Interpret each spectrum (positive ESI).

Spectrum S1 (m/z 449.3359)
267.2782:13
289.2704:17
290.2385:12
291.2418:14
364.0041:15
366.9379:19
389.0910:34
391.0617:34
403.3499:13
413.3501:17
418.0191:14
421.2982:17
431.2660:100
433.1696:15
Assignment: Ion formula probably C26H45N2O4+. This scan alone may not settle the call. Much of the strong signal is not assigned to this ion. RT 11.9 min.

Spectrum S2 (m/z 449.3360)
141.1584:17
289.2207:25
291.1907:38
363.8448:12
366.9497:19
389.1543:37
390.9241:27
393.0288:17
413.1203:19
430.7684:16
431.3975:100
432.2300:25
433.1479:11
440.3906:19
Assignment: Ion formula probably C26H45N2O4+. This scan alone may not settle the call. Much of the strong signal is not assigned to this ion. RT 13.3 min.

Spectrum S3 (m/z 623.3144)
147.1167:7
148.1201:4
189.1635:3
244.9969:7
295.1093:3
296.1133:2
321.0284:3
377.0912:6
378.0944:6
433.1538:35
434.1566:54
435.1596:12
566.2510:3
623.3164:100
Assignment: Ion formula probably C33H51O7P2+. The selected precursor is its M+2 isotope peak. RT 12.1 min.

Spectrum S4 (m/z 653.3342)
117.0097:39
147.0203:10 "C5H8O3P+"
189.0307:17 "C7H10O4P+"
241.0621:18 "C11H14O4P+"
245.0933:38 "C11H18O4P+"
323.1765:23 "C18H28O3P+"
353.1871:62 "C19H30O4P+"
361.0957:13 "C15H23O6P2+"
383.1974:35 "C20H32O5P+"
391.1062:53 "C16H25O7P2+"
401.2080:17
417.1582:23 "C19H31O6P2+"
447.1687:100 "C20H33O7P2+"
653.3361:53 "precursor"
Assignment: Ion formula probably C34H55O8P2+. RT 12.0 min.

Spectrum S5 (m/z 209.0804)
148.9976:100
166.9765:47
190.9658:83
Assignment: Ion formula probably C11H13O4+. This scan alone may not settle the call. Much of the strong signal is not assigned to this ion. RT 13.5 min.

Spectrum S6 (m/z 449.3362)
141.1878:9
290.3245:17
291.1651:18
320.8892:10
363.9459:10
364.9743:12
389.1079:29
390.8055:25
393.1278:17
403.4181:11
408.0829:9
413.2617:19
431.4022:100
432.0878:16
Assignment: Ion formula probably C26H45N2O4+. This scan alone may not settle the call. Much of the strong signal is not assigned to this ion. RT 12.3 min.

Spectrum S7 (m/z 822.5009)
325.1387:7 "C15H21N2O6+"
368.1244:24
382.0962:9
386.1060:17
586.2638:100
588.2862:5
604.3227:43 "C34H47NNaO7+"
765.4294:5
766.4285:32
Assignment: Likely formula C48H69N3O7 ([M+Na]+, ion C48H69N3NaO7+). This scan alone may not settle the call. RT 13.4 min.
Chance of each structure for C48H69N3O7 [M+Na]+: CC(C)(C)c1cc(Cn2c(=O)n(Cc3cc(C(C)(C)C)c(O)c(C(C)(C)C)c3)c(=O)n(Cc3cc(C(C)(C)C)c(O)c(C(C)(C)CO)c3)c2=O)cc(C(C)(C)C)c1O (in silico) (5%); CC(C)(C)c1cc(Cn2c(=O)n(Cc3cc(C(C)(C)C)c(O)c(C(C)(C)C)c3)c(=O)n(C(O)c3cc(C(C)(C)C)c(O)c(C(C)(C)C)c3)c2=O)cc(C(C)(C)C)c1O (in silico) (3%); CC(C)(C)c1cc(Cn2c(=O)n(Cc3cc(C(C)(C)C)c(O)c(C(C)(C)C)c3)c(=O)n(Cc3cc(C(C)(C)C)c(O)c(C(C)(C)C)c3O)c2=O)cc(C(C)(C)C)c1O (in silico) (3%); not listed (89%)

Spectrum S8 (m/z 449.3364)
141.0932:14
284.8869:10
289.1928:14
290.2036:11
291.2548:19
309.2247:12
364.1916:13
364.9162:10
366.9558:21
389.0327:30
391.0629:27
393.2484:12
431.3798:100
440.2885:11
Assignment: Ion formula probably C26H45N2O4+. This scan alone may not settle the call. Much of the strong signal is not assigned to this ion. RT 12.7 min.

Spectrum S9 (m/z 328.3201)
95.0851:11 "C7H11+"
97.1008:6 "C7H13+"
109.1009:9 "C8H13+"
123.1166:6 "C9H15+"
267.2680:7 "C18H35O+ (C2H7NO lost)"
310.3099:29 "C20H40NO+ (H2O lost)"
311.2939:100 "C20H39O2+ (NH3 lost)"
328.3206:100 "precursor"
Assignment: Likely NAE 18:0, CCCCCCCCCCCCCCCCCC(=O)NCCO or a close isomer (C20H41NO2, [M+H]+). Likely class: Organonitrogen compounds. RT 10.8 min.
Chance of each structure for C20H41NO2 [M+H]+: NAE 18:0, CCCCCCCCCCCCCCCCCC(=O)NCCO (70%); not listed (30%)

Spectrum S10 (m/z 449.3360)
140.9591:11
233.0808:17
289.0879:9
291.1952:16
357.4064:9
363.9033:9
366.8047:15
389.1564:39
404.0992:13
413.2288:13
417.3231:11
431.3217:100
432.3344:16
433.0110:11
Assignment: Ion formula probably C26H45N2O4+. RT 11.4 min.

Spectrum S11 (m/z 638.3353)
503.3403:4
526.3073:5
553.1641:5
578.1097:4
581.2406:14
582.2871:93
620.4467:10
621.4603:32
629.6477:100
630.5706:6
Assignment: Ion formula probably C33H54NO7P2+. This ion alone may not settle the call. Much of the strong signal is not assigned to this ion. RT 12.3 min.

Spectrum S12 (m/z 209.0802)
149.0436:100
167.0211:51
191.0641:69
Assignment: Ion formula probably C11H13O4+. Much of the strong signal is not assigned to this ion. RT 10.5 min.

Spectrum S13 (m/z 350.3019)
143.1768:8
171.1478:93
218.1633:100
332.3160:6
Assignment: [M+Na]+ of C20H41NO2; a weak lead is NAE 18:0, CCCCCCCCCCCCCCCCCC(=O)NCCO or something close to it. Likely class: Organonitrogen compounds. This ion alone may not settle the call. RT 10.8 min.

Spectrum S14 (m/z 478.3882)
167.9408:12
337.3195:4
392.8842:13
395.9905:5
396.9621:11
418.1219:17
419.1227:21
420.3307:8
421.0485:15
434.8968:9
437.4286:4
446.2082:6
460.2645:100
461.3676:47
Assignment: Ion formula probably C29H52NO4+. This scan alone may not settle the call. Much of the strong signal is not assigned to this ion. RT 12.6 min.

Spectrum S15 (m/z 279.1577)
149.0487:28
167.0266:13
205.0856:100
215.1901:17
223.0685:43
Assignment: Ion formula probably C16H23O4+. Much of the strong signal is not assigned to this ion. RT 12.1 min.

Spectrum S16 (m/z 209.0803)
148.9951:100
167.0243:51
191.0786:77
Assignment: The ion is C11H13O4+. This scan alone may not settle the call. Much of the strong signal is not assigned to this ion. RT 12.7 min.

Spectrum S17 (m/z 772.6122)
97.1008:10 "C7H13+"
111.1165:6 "C8H15+"
117.0906:11 "C6H13O2+"
131.0700:5 "C6H11O3+"
133.0856:100 "C6H13O3+"
177.1118:34 "C8H17O4+"
184.0730:8
221.1381:6 "C10H21O5+"
Assignment: [M+NH4]+ of C40H82O12; a weak lead is CCCCCCCCCCCCCCCCCCOCCOCCOCCOCCOCCOCCOCCOCCOCCOCCOCCO or something close to it. Likely class: Organooxygen compounds. RT 11.8 min.
Chance of each structure for C40H82O12 [M+NH4]+: CCCCCCCCCCCCCCCCCCOCCOCCOCCOCCOCCOCCOCCOCCOCCOCCOCCO (60%); not listed (40%)

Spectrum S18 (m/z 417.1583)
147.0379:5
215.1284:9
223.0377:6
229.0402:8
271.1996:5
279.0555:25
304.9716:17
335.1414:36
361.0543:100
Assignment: Ion formula probably C19H31O6P2+. This scan alone may not settle the call. Much of the strong signal is not assigned to this ion. RT 12.6 min.

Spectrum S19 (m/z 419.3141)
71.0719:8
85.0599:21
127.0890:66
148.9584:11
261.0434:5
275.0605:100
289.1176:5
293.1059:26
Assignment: The ion is C26H43O4+. This scan alone may not settle the call. Much of the strong signal is not assigned to this ion. RT 13.6 min.

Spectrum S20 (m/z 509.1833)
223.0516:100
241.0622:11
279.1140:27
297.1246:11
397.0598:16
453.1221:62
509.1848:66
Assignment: Likely metal adduct ion. RT 12.0 min.

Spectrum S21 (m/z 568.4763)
97.1008:7 "C7H13+"
111.1165:5 "C8H15+"
117.0906:7 "C6H13O2+"
133.0856:100
177.1118:27
327.2009:7 "C14H31O8+"
Assignment: [M+NH4]+ of C30H62O8; a weak lead is CCCCCCCCCCCCCCCCOCCOCCOCCOCCOCCOCCOCCO or something close to it. Likely class: Organooxygen compounds. RT 10.5 min.
Chance of each structure for C30H62O8 [M+NH4]+: CCCCCCCCCCCCCCCCOCCOCCOCCOCCOCCOCCOCCO (64%); not listed (36%)

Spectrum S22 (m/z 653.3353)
117.0098:37
189.0309:16 "C7H10O4P+"
211.0516:10 "C10H12O3P+"
241.0623:16 "C11H14O4P+"
245.0935:37 "C11H18O4P+"
323.1767:20 "C18H28O3P+"
353.1873:61 "C19H30O4P+"
361.0960:13 "C15H23O6P2+"
383.1976:34 "C20H32O5P+"
391.1064:52 "C16H25O7P2+"
401.2083:16
417.1584:22 "C19H31O6P2+"
447.1689:100 "C20H33O7P2+"
653.3362:53 "precursor"
Assignment: Ion formula probably C34H55O8P2+. RT 11.7 min.

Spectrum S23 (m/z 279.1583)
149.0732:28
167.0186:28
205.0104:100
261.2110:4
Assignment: The ion is C16H23O4+. This scan alone may not settle the call. Much of the strong signal is not assigned to this ion. RT 11.4 min.

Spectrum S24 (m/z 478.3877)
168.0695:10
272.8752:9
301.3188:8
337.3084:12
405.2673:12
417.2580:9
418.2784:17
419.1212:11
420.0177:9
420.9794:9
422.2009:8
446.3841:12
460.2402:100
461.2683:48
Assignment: Ion formula probably C29H52NO4+. Much of the strong signal is not assigned to this ion. RT 11.4 min.

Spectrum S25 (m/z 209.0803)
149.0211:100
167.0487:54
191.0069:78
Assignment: Ion formula probably C11H13O4+. Much of the strong signal is not assigned to this ion. RT 11.3 min.

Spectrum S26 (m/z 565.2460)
159.0803:10 "C11H11O+"
213.1634:7 "C16H21+"
215.1427:28 "C15H19O+"
223.0515:63 "C11H12O3P+"
241.0619:8 "C11H14O4P+"
271.2052:33 "C19H27O+"
279.1138:59 "C15H20O3P+"
297.1247:8 "C15H22O4P+"
335.1765:16 "C19H28O3P+"
377.0907:8 "C15H23O7P2+"
397.0591:12 "C17H19O7P2+"
453.1219:58 "C21H27O7P2+"
509.1845:100 "C25H35O7P2+ (C4H8 lost)"
565.2474:26 "precursor"
Assignment: Ion formula probably C29H43O7P2+. RT 12.0 min.

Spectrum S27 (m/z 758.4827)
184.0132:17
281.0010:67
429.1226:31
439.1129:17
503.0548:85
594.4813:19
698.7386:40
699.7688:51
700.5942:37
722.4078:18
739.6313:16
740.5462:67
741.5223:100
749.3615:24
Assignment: Ion formula probably C44H64N5O6+. This ion alone may not settle the call. RT 10.5 min.

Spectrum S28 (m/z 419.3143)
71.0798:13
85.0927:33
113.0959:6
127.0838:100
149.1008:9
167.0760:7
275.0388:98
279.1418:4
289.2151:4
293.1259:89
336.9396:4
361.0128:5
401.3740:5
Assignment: The ion is C26H43O4+. This scan alone may not settle the call. Much of the strong signal is not assigned to this ion. RT 12.7 min.

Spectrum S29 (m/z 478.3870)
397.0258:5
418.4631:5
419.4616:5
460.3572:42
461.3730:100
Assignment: Ion formula probably C29H52NO4+. This scan alone may not settle the call. Much of the strong signal is not assigned to this ion. RT 11.9 min.

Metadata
Source: Homo sapiens
MS platform: LTQ Velos ETD
Sample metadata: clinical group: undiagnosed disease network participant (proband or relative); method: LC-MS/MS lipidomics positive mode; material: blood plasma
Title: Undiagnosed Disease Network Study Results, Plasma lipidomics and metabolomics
